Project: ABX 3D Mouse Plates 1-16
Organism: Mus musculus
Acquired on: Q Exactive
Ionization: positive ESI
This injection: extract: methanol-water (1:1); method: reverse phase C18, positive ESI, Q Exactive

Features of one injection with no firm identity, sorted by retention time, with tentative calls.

{"Title": "F1", "Z": "1+", "RtS": 117, "PrecursorMz": 215.1392, "mzs": [70.0656, 72.0812, 74.0604, 86.0967, 101.0712, 127.0867, 142.0866, 187.1082, 187.1445, 215.1414], "intensities": [100, 77, 14, 39, 15, 13, 15, 25, 28, 20], "label": ["C4H8N+", "C4H10N+", "C3H8NO+", "C5H12N+", "C4H9N2O+", "C6H11N2O+", "C7H12NO2+", "C8H15N2O3+", "C9H19N2O2+", "C10H19N2O3+ (precursor)"]}
-> C10H19N2O3+; most likely C10H18N2O3 as [M+H]+. No structure assigned. (p = 0.85).
Structure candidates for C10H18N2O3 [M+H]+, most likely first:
  CC(C)CC1NC(=O)C(C(C)O)NC1=O 0.12
  3-butan-2-yl-6-(1-hydroxyethyl)piperazine-2,5-dione, CCC(C)C1NC(=O)C(C(C)O)NC1=O (in silico) 0.05
  not listed 0.83

{"Title": "F2", "Z": "1+", "RtS": 118, "PrecursorMz": 441.2346, "mzs": [70.0656, 72.0811, 84.0810, 86.0967, 110.0717, 229.0802, 229.1552, 328.1487, 412.3037, 441.2337], "intensities": [100, 46, 23, 70, 24, 21, 28, 52, 27, 70], "label": ["C4H8N+", "C4H10N+", "C5H10N+", "C5H12N+", "C5H8N3+", "C7H14N2NaO5+", "C11H21N2O3+", "C12H23N3NaO6+", "", "C18H34N4NaO7+ (precursor)"]}
-> Tentative composition C18H34N4NaO7+. (p = 0.51)

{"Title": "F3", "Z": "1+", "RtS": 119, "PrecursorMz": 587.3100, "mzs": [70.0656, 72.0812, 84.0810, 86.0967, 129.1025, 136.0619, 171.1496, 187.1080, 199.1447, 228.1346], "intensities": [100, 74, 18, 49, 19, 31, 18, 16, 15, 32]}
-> Small ions: 171.1496 C9H19N2O+, 136.0619 C5H6N5+, 86.0967 C5H12N+, 84.0810 C5H10N+, 72.0812 C4H10N+, 70.0656 C4H8N+.

{"Title": "F4", "Z": "1+", "RtS": 119, "PrecursorMz": 503.2800, "mzs": [70.0656, 72.0812, 84.0446, 84.0810, 86.0967, 87.0555, 129.1025, 173.1286, 199.1810, 201.1237], "intensities": [39, 49, 17, 21, 100, 14, 29, 19, 13, 17], "label": ["C4H8N+", "C4H10N+", "C4H6NO+", "C5H10N+", "C5H12N+", "C3H7N2O+", "", "C8H17N2O2+", "C11H23N2O+", "C9H17N2O3+"]}
-> Tentative composition C21H39N6O8+. A better scan would help confirm this. (p = 0.79)

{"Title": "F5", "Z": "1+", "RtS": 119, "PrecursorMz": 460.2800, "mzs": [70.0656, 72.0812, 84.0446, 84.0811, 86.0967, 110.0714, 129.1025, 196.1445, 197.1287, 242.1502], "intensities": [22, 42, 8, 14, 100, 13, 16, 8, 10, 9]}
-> Small ions: 110.0714 C5H8N3+, 86.0967 C5H12N+, 84.0811 C5H10N+, 84.0446 C4H6NO+, 72.0812 C4H10N+, 70.0656 C4H8N+. Tentative formulas, best first: C25H38N3O5+, score 0.12.

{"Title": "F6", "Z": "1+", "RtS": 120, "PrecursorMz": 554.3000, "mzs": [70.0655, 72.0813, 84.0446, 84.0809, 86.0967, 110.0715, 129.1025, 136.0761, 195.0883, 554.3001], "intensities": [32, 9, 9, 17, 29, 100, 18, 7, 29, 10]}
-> Small ions: 136.0761 C8H10NO+, 110.0715 C5H8N3+, 86.0967 C5H12N+, 84.0809 C5H10N+, 84.0446 C4H6NO+, 72.0813 C4H10N+, 70.0655 C4H8N+.

{"Title": "F7", "Z": "1+", "RtS": 120, "PrecursorMz": 586.3600, "mzs": [70.0656, 72.0812, 86.0966, 129.1025, 161.0925, 171.1495, 199.1445, 228.1348, 299.1715, 327.2031], "intensities": [45, 100, 15, 18, 20, 47, 24, 44, 14, 36], "label": ["C4H8N+", "C4H10N+", "C5H12N+", "", "C6H13N2O3+", "C9H19N2O+", "C10H19N2O2+", "C10H18N3O3+", "", ""]}
-> C26H48N7O8+; most likely C26H47N7O8 as [M+H]+. No structure assigned. (p = 0.70)

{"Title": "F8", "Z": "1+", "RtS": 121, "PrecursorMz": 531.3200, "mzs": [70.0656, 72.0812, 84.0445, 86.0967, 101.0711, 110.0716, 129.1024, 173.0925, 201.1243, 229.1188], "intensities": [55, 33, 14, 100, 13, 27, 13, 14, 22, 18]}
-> Small ions: 173.0925 C7H13N2O3+, 101.0711 C4H9N2O+, 86.0967 C5H12N+, 84.0445 C4H6NO+, 72.0812 C4H10N+, 70.0656 C4H8N+.

{"Title": "F9", "Z": "1+", "RtS": 121, "PrecursorMz": 608.3411, "mzs": [70.0656, 86.0967, 110.0714, 152.0571, 186.0877, 367.1958, 420.2593, 466.2653, 537.3009, 608.3408], "intensities": [42, 28, 16, 17, 9, 23, 26, 27, 44, 100], "label": ["C4H8N+", "C5H12N+", "C5H8N3+", "C5H6N5O+", "C7H12N3O3+", "", "", "", "C23H42N6NaO7+", "C26H47N7NaO8+ (precursor)"]}
-> Tentative composition C26H47N7NaO8+. A better scan would help confirm this. (p = 0.60)

{"Title": "F10", "Z": "1+", "RtS": 121, "PrecursorMz": 768.3442, "mzs": [72.0811, 101.0713, 129.1024, 136.0762, 187.0717, 201.0877, 237.1240, 240.1339, 265.1197, 451.1843], "intensities": [33, 12, 24, 46, 12, 29, 100, 15, 23, 11], "label": ["C4H10N+", "C4H9N2O+", "", "C8H10NO+", "C7H11N2O4+", "C8H13N2O4+", "C12H17N2O3+", "C11H18N3O3+", "", "C20H27N4O8+"]}
-> C33H50N7O14+; most likely C33H49N7O14 as [M+H]+. No structure assigned. (p = 0.86).
Structure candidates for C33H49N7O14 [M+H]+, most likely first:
  CC(NC(=O)C(CCC(=O)O)NC(=O)C(NC(=O)CNC(=O)C(CCC(=O)O)NC(=O)C(Cc1ccc(O)cc1)NC(=O)C(N)C(C)O)C(C)C)C(=O)O (in silico) 0.17
  not listed 0.83

{"Title": "F11", "Z": "1+", "RtS": 121, "PrecursorMz": 531.2800, "mzs": [70.0656, 72.0812, 84.0811, 86.0966, 101.0712, 110.0716, 158.0923, 175.1188, 201.1235, 229.1180], "intensities": [56, 37, 16, 100, 17, 29, 13, 13, 30, 14], "label": ["C4H8N+", "C4H10N+", "C5H10N+", "C5H12N+", "C4H9N2O+", "C5H8N3+", "C6H12N3O2+", "C6H15N4O2+", "C9H17N2O3+", "C10H17N2O4+"]}
-> Tentative composition C22H39N6O9+. A better scan would help confirm this. (p = 0.57)

{"Title": "F12", "Z": "1+", "RtS": 122, "PrecursorMz": 380.2200, "mzs": [70.0656, 72.0812, 84.0447, 84.0811, 86.0967, 110.0716, 129.1024, 136.0760, 170.0599, 235.1444], "intensities": [63, 93, 25, 38, 100, 21, 50, 95, 15, 35], "label": ["C4H8N+", "C4H10N+", "C4H6NO+", "C5H10N+", "C5H12N+", "C5H8N3+", "", "C8H10NO+", "C11H8NO+", "C13H19N2O2+"]}
-> Tentative composition C19H30N3O5+. A better scan would help confirm this. (p = 0.71).
Structure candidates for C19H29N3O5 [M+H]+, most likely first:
  Val-Val-Tyr, CC(C)C(N)C(=O)NC(C(=O)NC(Cc1ccc(O)cc1)C(=O)O)C(C)C 0.35
  not listed 0.65

{"Title": "F13", "Z": "1+", "RtS": 122, "PrecursorMz": 490.2882, "mzs": [70.0655, 72.0812, 86.0967, 120.0811, 143.1182, 171.1131, 185.0925, 242.1142, 260.1248, 345.2137], "intensities": [37, 40, 100, 30, 62, 29, 46, 64, 36, 25], "label": ["C4H8N+", "C4H10N+", "C5H12N+", "C8H10N+", "C7H15N2O+", "C8H15N2O2+", "C8H13N2O3+", "C10H16N3O4+", "C10H18N3O5+", "C15H29N4O5+"]}
-> C21H40N5O8+; most likely C21H39N5O8 as [M+H]+. No structure assigned. (p = 0.89)

{"Title": "F14", "Z": "1+", "RtS": 123, "PrecursorMz": 482.2600, "mzs": [70.0656, 72.0812, 74.0604, 86.0967, 110.0716, 120.0811, 129.1026, 136.0760, 173.1285, 482.2608], "intensities": [96, 75, 40, 100, 77, 75, 47, 34, 36, 96], "label": ["C4H8N+", "C4H10N+", "C3H8NO+", "C5H12N+", "C5H8N3+", "C8H10N+", "", "C8H10NO+", "C8H17N2O2+", "C20H37N5NaO7+ (precursor)"]}
-> C20H37N5NaO7+; most likely C20H37N5O7 as [M+Na]+. No structure assigned. This ion alone may not settle the call. (p = 0.82)

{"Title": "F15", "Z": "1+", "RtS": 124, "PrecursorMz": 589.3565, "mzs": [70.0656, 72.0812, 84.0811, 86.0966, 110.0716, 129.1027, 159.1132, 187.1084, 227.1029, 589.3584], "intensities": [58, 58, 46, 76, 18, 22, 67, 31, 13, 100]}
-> Small ions: 159.1132 C7H15N2O2+, 86.0966 C5H12N+, 84.0811 C5H10N+, 72.0812 C4H10N+, 70.0656 C4H8N+. Tentative formulas, best first: C26H49N6O9+, score 0.15.

{"Title": "F16", "Z": "1+", "RtS": 124, "PrecursorMz": 631.3300, "mzs": [70.0656, 72.0812, 84.0447, 84.0810, 86.0967, 102.0551, 110.0717, 129.1023, 215.1400, 243.1360], "intensities": [78, 28, 12, 34, 100, 25, 10, 41, 10, 11], "label": ["C4H8N+", "C4H10N+", "C4H6NO+", "C5H10N+", "C5H12N+", "C4H8NO2+", "C5H8N3+", "", "C10H19N2O3+", "C12H15N6+"]}
-> C27H47N6O11+; most likely C27H46N6O11 as [M+H]+. No structure assigned. A better scan would help confirm this. (p = 0.85)

{"Title": "F17", "Z": "1+", "RtS": 125, "PrecursorMz": 592.3098, "mzs": [70.0656, 72.0813, 86.0967, 110.0716, 217.1340, 325.1479, 350.1808, 396.1867, 493.2396, 592.3074], "intensities": [50, 12, 21, 10, 14, 13, 28, 23, 61, 100], "label": ["C4H8N+", "C4H10N+", "C5H12N+", "C5H8N3+", "C13H17N2O+", "", "", "", "", "C25H43N7NaO8+ (precursor)"]}
-> Tentative composition C25H43N7NaO8+. (p = 0.59)

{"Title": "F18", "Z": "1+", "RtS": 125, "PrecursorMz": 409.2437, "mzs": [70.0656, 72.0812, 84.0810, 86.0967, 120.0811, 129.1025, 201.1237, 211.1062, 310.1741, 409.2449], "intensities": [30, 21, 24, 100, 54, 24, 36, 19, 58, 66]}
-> Small ions: 120.0811 C8H10N+, 86.0967 C5H12N+, 84.0810 C5H10N+, 72.0812 C4H10N+, 70.0656 C4H8N+.

{"Title": "F19", "Z": "1+", "RtS": 126, "PrecursorMz": 573.3275, "mzs": [70.0656, 72.0812, 84.0447, 84.0811, 86.0966, 101.0714, 102.0552, 129.1025, 215.1399, 229.1550], "intensities": [100, 40, 15, 16, 75, 19, 17, 24, 14, 43], "label": ["C4H8N+", "C4H10N+", "C4H6NO+", "C5H10N+", "C5H12N+", "C4H9N2O+", "C4H8NO2+", "", "C10H19N2O3+", "C11H21N2O3+"]}
-> Tentative composition C25H45N6O9+. A better scan would help confirm this. (p = 0.68)

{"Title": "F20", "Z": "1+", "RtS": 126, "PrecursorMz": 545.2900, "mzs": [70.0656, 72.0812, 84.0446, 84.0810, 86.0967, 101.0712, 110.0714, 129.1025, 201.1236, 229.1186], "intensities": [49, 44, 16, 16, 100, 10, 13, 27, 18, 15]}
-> Small ions: 110.0714 C5H8N3+, 101.0712 C4H9N2O+, 86.0967 C5H12N+, 84.0810 C5H10N+, 84.0446 C4H6NO+, 72.0812 C4H10N+, 70.0656 C4H8N+.

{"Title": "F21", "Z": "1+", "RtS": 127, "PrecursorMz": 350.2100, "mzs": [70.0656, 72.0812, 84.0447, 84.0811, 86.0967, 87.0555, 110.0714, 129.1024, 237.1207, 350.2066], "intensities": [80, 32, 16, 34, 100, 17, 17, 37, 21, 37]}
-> Small ions: 110.0714 C5H8N3+, 87.0555 C3H7N2O+, 86.0967 C5H12N+, 84.0811 C5H10N+, 84.0447 C4H6NO+, 72.0812 C4H10N+, 70.0656 C4H8N+.

{"Title": "F22", "Z": "1+", "RtS": 127, "PrecursorMz": 670.4248, "mzs": [70.0656, 86.0967, 110.0715, 140.0822, 157.1338, 169.0975, 185.1291, 215.1398, 255.1465, 670.4269], "intensities": [98, 100, 42, 14, 63, 13, 52, 13, 43, 92], "label": ["C4H8N+", "C5H12N+", "C5H8N3+", "C6H10N3O+", "C8H17N2O+", "C8H13N2O2+", "C9H17N2O2+", "C10H19N2O3+", "C11H19N4O3+", "C30H56N9O8+ (precursor)"]}
-> Tentative composition C30H56N9O8+. (p = 0.75)

{"Title": "F23", "Z": "1+", "RtS": 128, "PrecursorMz": 658.3400, "mzs": [70.0655, 72.0811, 84.0811, 86.0967, 101.0713, 110.0716, 129.1027, 155.0818, 227.1033, 346.1617], "intensities": [100, 24, 17, 38, 21, 19, 19, 21, 28, 21], "label": ["C4H8N+", "C4H10N+", "C5H10N+", "C5H12N+", "C4H9N2O+", "C5H8N3+", "", "C7H11N2O2+", "", ""]}
-> Tentative composition C28H48N7O11+. This ion alone may not settle the call. (p = 0.51)

{"Title": "F24", "Z": "1+", "RtS": 128, "PrecursorMz": 639.3000, "mzs": [70.0655, 74.0603, 86.0966, 110.0714, 129.1025, 136.0760, 143.1184, 241.0821, 259.0925, 330.1304], "intensities": [56, 21, 46, 40, 27, 100, 44, 21, 21, 31], "label": ["C4H8N+", "C3H8NO+", "C5H12N+", "C5H8N3+", "", "C8H10NO+", "C7H15N2O+", "C10H13N2O5+", "C10H15N2O6+", "C13H20N3O7+"]}
-> Tentative composition C28H43N6O11+. (p = 0.53)

{"Title": "F25", "Z": "1+", "RtS": 129, "PrecursorMz": 514.2900, "mzs": [70.0656, 72.0813, 84.0447, 84.0812, 86.0967, 101.0712, 110.0717, 129.1024, 156.0770, 183.1497], "intensities": [100, 39, 21, 30, 66, 16, 37, 25, 16, 12], "label": ["C4H8N+", "C4H10N+", "C4H6NO+", "C5H10N+", "C5H12N+", "C4H9N2O+", "C5H8N3+", "", "C6H10N3O2+", "C10H19N2O+"]}
-> Tentative composition C23H40N5O8+. A better scan would help confirm this. (p = 0.62).
Structure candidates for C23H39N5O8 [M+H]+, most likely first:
  CCC(C)C(NC(=O)C1CCCN1C(=O)CNC(=O)C(N)C(C)C)C(=O)NC(CCC(=O)O)C(=O)O (in silico) 0.10
  not listed 0.90

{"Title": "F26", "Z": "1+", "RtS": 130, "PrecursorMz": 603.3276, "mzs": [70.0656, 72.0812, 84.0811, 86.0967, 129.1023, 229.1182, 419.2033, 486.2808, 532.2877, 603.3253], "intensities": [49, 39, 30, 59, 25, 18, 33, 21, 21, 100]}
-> Small ions: 86.0967 C5H12N+, 84.0811 C5H10N+, 72.0812 C4H10N+, 70.0656 C4H8N+.

{"Title": "F27", "Z": "1+", "RtS": 130, "PrecursorMz": 536.2400, "mzs": [70.0656, 72.0811, 86.0967, 110.0714, 120.0809, 129.1026, 141.0662, 201.1238, 256.0934, 274.1038], "intensities": [30, 20, 100, 15, 16, 12, 56, 36, 45, 32], "label": ["C4H8N+", "C4H10N+", "C5H12N+", "C5H8N3+", "C8H10N+", "", "C6H9N2O2+", "C9H17N2O3+", "C10H14N3O5+", "C10H16N3O6+"]}
-> C21H38N5O9S+; most likely C21H37N5O9S as [M+H]+. No structure assigned. (p = 0.82).
Structure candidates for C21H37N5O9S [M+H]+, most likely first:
  CCC(C)C(NC(=O)C(CC(=O)O)NC(=O)C(NC(=O)CN)C(C)O)C(=O)NC(CCSC)C(=O)O (in silico) 0.16
  not listed 0.84

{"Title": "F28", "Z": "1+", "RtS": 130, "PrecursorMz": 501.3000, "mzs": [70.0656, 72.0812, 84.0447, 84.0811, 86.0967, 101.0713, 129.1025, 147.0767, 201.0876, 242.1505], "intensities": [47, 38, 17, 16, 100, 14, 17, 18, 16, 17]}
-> Small ions: 147.0767 C5H11N2O3+, 101.0713 C4H9N2O+, 86.0967 C5H12N+, 84.0811 C5H10N+, 84.0447 C4H6NO+, 72.0812 C4H10N+, 70.0656 C4H8N+. Tentative formulas, best first: C25H45N2O6S+, score 0.32.

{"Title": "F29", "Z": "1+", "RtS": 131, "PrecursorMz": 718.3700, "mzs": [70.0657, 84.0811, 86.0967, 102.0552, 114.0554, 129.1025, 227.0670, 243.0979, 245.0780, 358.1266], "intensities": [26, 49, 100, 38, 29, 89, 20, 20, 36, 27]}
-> Small ions: 114.0554 C5H8NO2+, 102.0552 C4H8NO2+, 86.0967 C5H12N+, 84.0811 C5H10N+, 70.0657 C4H8N+.

{"Title": "F30", "Z": "1+", "RtS": 132, "PrecursorMz": 682.3406, "mzs": [70.0656, 72.0812, 84.0447, 86.0969, 110.0713, 120.0810, 454.2289, 553.2958, 583.2708, 682.3357], "intensities": [84, 20, 17, 30, 18, 18, 24, 17, 26, 100], "label": ["C4H8N+", "C4H10N+", "C4H6NO+", "C5H12N+", "C5H8N3+", "C8H10N+", "", "C23H42N6NaO8+", "", "C28H49N7NaO11+ (precursor)"]}
-> C28H49N7NaO11+; most likely C28H49N7O11 as [M+Na]+. No structure assigned. Likely class: Carboxylic acids and derivatives. This ion alone may not settle the call. (p = 0.89)

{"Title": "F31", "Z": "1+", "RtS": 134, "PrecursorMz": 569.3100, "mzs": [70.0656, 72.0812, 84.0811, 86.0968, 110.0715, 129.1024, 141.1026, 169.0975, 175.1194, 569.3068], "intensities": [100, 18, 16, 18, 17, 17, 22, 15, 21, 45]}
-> Small ions: 169.0975 C8H13N2O2+, 141.1026 C7H13N2O+, 110.0715 C5H8N3+, 86.0968 C5H12N+, 84.0811 C5H10N+, 72.0812 C4H10N+, 70.0656 C4H8N+.

{"Title": "F32", "Z": "1+", "RtS": 134, "PrecursorMz": 531.2573, "mzs": [70.0656, 72.0812, 86.0967, 101.0712, 141.1025, 169.0976, 186.1242, 221.0959, 229.1552, 318.1487], "intensities": [100, 24, 29, 9, 50, 64, 23, 13, 15, 65], "label": ["C4H8N+", "C4H10N+", "C5H12N+", "C4H9N2O+", "C7H13N2O+", "C8H13N2O2+", "C8H16N3O2+", "", "C11H21N2O3+", ""]}
-> Tentative composition C22H39N6O7S+. (p = 0.70).
Structure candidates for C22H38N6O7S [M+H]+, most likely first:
  CSCCC(NC(=O)C(C)NC(=O)C1CCCN1C(=O)C(NC(=O)C(N)CC(N)=O)C(C)C)C(=O)O (in silico) 0.17
  not listed 0.83

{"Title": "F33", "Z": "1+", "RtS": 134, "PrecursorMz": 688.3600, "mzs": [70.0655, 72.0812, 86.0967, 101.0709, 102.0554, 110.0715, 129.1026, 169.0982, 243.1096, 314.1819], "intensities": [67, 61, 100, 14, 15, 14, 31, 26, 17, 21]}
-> Small ions: 110.0715 C5H8N3+, 102.0554 C4H8NO2+, 101.0709 C4H9N2O+, 86.0967 C5H12N+, 72.0812 C4H10N+, 70.0655 C4H8N+.

{"Title": "F34", "Z": "1+", "RtS": 135, "PrecursorMz": 328.2233, "mzs": [70.0655, 72.0812, 86.0966, 136.0760, 169.1339, 183.1495, 211.1445, 215.1396, 229.1551, 328.2234], "intensities": [100, 9, 20, 11, 24, 15, 9, 59, 10, 10], "label": ["C4H8N+", "C4H10N+", "C5H12N+", "C8H10NO+", "C9H17N2O+", "C10H19N2O+", "C11H19N2O2+", "C10H19N2O3+", "C11H21N2O3+", "C16H30N3O4+ (precursor)"]}
-> Tentatively CCC(C)C(NC(=O)C1CCCN1C(=O)C(N)C(C)C)C(=O)O or a related isomer (C16H29N3O4, [M+H]+). (p = 0.52).
Structure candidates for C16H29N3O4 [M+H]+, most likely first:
  Ile-Pro-Val, CCC(C)C(N)C(=O)N1CCCC1C(=O)NC(C(=O)O)C(C)C 0.28
  Leu-Pro-Val, CC(C)CC(N)C(=O)N1CCCC1C(=O)NC(C(=O)O)C(C)C 0.10
  CCC(C)C(NC(=O)C1CCCN1C(=O)C(N)C(C)C)C(=O)O 0.03
  not listed 0.59
